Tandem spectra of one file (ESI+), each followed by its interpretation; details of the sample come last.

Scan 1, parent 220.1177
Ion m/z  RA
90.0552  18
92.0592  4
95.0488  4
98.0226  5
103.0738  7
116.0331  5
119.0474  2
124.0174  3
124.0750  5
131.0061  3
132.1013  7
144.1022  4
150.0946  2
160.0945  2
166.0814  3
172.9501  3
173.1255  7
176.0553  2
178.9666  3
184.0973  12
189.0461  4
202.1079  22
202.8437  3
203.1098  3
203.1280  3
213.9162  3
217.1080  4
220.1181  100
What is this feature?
Tentatively pantothenic acid, CC(C)(CO)C(O)C(=O)NCCC(=O)O (C9H17NO5, [M+H]+). Elutes at 45 s.
Fragment ions: m/z 220.1181 C9H18NO5+ precursor; m/z 202.1079 C9H16NO4+ (loss of H2O); m/z 184.0973 C9H14NO3+ (loss of 2 H2O); m/z 176.0553 C6H10NO5+ (loss of C3H8); m/z 144.1022 C7H14NO2+ (loss of C2H4O3); m/z 132.1013 C6H14NO2+ (loss of C3H4O3); m/z 124.0750 C7H10NO+ (loss of C2H8O4); m/z 95.0488 C6H7O+; m/z 90.0552 C3H8NO2+
Chance of each structure for C9H17NO5 [M+H]+: pantothenic acid, CC(C)(CO)C(O)C(=O)NCCC(=O)O: 0.56; other: 0.44

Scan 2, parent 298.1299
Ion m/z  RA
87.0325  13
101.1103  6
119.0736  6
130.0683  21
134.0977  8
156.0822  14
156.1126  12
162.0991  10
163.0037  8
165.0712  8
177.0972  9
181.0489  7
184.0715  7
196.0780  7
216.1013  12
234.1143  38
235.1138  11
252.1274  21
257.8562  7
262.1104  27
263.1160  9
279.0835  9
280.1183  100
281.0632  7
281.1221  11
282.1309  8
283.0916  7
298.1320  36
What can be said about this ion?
The ion is C14H20NO6+. This scan alone may not settle the call. Elutes at 42 s.

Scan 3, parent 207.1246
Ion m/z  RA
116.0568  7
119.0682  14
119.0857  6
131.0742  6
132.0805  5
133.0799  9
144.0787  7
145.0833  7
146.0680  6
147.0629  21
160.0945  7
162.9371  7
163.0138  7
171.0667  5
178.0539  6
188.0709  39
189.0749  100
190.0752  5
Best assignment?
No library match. No confident formula. Fragments with one fitting formula: 132.0805 C9H10N+. Elutes at 86 s.

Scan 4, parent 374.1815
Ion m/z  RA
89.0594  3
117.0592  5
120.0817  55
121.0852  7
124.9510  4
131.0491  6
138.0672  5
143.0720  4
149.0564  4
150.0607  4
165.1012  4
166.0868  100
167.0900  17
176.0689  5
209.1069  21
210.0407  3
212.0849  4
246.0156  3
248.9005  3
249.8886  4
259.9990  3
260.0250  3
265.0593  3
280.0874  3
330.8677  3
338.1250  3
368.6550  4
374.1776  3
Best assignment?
Tentative composition C17H28NO8+. This scan alone may not settle the call. Elutes at 40 s.
Fragment ions: m/z 374.1776 C17H28NO8+ precursor; m/z 166.0868 C9H12NO2+; m/z 131.0491 C9H7O+; m/z 120.0817 C8H10N+

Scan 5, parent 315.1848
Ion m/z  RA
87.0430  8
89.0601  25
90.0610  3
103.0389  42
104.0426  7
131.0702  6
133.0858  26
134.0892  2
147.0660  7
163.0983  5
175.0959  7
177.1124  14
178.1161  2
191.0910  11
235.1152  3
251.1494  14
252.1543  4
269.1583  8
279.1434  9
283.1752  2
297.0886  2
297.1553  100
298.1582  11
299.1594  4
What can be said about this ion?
Probably not a sample metabolite as such: magnesium adduct ion, MgC15H31O3S+. Elutes at 123 s.

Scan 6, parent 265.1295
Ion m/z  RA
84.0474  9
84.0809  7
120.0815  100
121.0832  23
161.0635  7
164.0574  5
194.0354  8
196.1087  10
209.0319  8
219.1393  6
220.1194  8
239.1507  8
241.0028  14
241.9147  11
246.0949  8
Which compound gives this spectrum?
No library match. No confident formula. Fragments with one fitting formula: 120.0815 C8H10N+, 84.0809 C5H10N+. Elutes at 124 s.

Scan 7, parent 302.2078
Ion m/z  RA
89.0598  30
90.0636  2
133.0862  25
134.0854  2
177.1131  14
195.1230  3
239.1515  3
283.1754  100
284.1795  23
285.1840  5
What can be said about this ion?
Probably not a sample metabolite as such: magnesium adduct ion, MgC16H31O2Na+. Elutes at 121 s.

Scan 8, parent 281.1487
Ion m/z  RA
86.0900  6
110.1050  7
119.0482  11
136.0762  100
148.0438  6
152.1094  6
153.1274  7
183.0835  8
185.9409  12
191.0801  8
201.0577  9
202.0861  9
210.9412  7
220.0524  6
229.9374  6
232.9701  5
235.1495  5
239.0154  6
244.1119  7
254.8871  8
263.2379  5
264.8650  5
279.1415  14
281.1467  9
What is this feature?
Tentatively Tyrosyl-Valine, CC(C)C(NC(=O)C(N)Cc1ccc(O)cc1)C(=O)O or a related isomer (C14H20N2O4, [M+H]+). Class: Carboxylic acids and derivatives. This scan alone may not settle the call. Elutes at 62 s.
Fragment ions: m/z 202.0861 C12H12NO2+ (loss of C2H9NO2); m/z 153.1274 C10H17O+; m/z 136.0762 C8H10NO+
Chance of each structure for C14H20N2O4 [M+H]+: Tyrosyl-Valine, CC(C)C(NC(=O)C(N)Cc1ccc(O)cc1)C(=O)O: 0.30; Val-Tyr, CC(C)C(N)C(=O)NC(Cc1ccc(O)cc1)C(=O)O: 0.06; 2-(5-aminopentanoylamino)-3-(4-hydroxyphenyl)propanoic acid, NCCCCC(=O)NC(Cc1ccc(O)cc1)C(=O)O: 0.05; CCCC(N)C(=O)NC(Cc1ccc(O)cc1)C(=O)O: 0.03; other: 0.56

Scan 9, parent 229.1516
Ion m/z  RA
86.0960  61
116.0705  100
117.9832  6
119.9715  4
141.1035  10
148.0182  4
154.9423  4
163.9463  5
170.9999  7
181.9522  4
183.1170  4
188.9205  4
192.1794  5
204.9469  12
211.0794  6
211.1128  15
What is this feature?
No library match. No confident formula. Fragments with one fitting formula: 86.0960 C5H12N+. Elutes at 93 s.

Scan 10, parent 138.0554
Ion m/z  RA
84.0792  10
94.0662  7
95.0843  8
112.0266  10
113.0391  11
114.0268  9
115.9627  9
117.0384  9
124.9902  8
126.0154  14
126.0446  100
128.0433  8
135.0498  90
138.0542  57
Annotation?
The ion is C7H8NO2+. This scan alone may not settle the call. Much of the strong signal is not assigned to this ion. Elutes at 49 s.

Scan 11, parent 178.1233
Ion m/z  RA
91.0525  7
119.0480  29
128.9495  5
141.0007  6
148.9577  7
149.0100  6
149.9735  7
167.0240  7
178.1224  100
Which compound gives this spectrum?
The ion is C11H16NO+. This scan alone may not settle the call. Elutes at 106 s.

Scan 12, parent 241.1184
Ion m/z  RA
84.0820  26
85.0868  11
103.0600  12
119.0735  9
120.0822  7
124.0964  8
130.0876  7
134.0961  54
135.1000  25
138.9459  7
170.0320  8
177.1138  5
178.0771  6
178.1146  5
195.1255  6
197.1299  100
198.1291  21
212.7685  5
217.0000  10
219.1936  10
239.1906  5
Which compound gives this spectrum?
Tentative composition C11H17N2O4+. This scan alone may not settle the call. Elutes at 113 s.

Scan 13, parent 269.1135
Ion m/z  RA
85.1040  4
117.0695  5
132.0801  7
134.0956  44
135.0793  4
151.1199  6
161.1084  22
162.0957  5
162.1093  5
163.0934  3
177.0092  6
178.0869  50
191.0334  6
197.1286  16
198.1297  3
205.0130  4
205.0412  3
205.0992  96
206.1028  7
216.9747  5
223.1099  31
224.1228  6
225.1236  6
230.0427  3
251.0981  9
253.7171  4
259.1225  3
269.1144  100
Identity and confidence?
Tentative composition C12H17N2O5+. This scan alone may not settle the call. Elutes at 127 s.

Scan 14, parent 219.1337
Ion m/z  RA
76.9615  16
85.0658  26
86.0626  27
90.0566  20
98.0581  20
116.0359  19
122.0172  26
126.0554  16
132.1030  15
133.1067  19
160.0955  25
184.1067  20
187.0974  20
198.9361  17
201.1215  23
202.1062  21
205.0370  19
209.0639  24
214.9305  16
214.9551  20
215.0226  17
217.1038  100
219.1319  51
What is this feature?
The ion is C9H19N2O4+. This scan alone may not settle the call. Elutes at 41 s.

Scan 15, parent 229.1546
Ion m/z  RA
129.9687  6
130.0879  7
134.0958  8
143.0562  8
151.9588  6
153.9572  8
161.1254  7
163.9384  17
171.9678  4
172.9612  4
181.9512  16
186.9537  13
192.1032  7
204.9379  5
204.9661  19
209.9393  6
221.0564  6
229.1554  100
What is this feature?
Tentative composition C11H21N2O3+. This scan alone may not settle the call. Elutes at 57 s.

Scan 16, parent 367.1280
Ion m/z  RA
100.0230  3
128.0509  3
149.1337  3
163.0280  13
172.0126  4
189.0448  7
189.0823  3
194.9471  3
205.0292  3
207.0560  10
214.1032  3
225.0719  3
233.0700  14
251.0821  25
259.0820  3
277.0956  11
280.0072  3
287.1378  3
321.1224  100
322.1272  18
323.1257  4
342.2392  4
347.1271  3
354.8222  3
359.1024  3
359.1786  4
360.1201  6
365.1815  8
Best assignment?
Tentative composition C20H19N2O5+. This scan alone may not settle the call. Elutes at 121 s.

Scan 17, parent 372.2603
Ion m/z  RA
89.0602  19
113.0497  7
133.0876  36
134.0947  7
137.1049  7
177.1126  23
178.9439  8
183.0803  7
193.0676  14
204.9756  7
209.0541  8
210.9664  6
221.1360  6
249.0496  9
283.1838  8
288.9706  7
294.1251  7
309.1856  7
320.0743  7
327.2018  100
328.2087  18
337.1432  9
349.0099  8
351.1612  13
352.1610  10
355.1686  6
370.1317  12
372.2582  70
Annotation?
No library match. No confident formula. Losses from the precursor: C2H7N to 327.2018. Fragments with one fitting formula: 89.0602 C4H9O2+. Elutes at 135 s.

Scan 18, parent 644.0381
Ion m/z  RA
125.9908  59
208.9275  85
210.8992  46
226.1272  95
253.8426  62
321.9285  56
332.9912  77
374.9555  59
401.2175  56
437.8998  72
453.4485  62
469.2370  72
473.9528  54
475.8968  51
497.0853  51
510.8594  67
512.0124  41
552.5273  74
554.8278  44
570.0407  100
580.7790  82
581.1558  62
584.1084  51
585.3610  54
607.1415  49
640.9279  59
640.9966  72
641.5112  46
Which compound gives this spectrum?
Tentative composition C25H23BrN7O5S2+. This scan alone may not settle the call. Elutes at 113 s.

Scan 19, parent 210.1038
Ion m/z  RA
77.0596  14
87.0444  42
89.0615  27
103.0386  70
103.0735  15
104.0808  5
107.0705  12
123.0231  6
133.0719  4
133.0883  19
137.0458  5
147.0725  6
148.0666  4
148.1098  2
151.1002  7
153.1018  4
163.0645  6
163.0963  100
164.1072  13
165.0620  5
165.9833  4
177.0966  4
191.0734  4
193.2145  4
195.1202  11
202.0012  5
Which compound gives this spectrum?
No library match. No confident formula. Elutes at 48 s.

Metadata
Organism or sample type: Homo sapiens
Mass spectrometer: maXis impact HD
Run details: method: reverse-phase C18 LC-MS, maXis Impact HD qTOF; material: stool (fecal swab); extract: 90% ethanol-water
Project: American Gut Phase 1 - Metabolomics
Keywords: human, stool, fecal, metabolome
Repository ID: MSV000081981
